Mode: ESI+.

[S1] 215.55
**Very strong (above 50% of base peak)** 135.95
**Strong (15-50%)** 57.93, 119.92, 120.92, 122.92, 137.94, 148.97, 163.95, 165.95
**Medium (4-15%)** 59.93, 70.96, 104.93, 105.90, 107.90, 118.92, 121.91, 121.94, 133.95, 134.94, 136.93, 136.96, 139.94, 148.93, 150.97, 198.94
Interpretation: Reads as inorganic or metal-containing ion. This scan alone may not settle the call. Retention time: 39.3 min.

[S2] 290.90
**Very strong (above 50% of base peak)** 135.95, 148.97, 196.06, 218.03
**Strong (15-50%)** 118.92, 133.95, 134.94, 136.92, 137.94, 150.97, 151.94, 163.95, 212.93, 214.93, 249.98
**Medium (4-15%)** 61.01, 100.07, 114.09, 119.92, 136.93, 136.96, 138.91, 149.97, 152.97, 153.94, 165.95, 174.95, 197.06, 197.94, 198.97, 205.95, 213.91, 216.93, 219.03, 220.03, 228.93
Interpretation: Reads as inorganic or metal-containing ion. This scan alone may not settle the call. Retention time: 39.4 min.

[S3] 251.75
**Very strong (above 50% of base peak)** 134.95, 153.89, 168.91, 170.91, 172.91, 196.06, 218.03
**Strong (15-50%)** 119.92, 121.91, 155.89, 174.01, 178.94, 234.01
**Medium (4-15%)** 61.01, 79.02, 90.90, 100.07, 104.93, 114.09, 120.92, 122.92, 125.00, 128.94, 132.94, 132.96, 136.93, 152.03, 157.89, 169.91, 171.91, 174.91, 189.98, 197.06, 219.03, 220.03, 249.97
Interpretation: Reads as inorganic or metal-containing ion. This scan alone may not settle the call. Retention time: 39.7 min.

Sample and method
Organism: Brachypodium distachyon
Instrument: TripleTOF 6600
Preparation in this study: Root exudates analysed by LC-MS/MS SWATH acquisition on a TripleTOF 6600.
Material: root exudate
Method: LC-MS/MS SWATH, TripleTOF 6600
Study: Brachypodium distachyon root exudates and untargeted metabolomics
Tags: Untargeted metabolomics
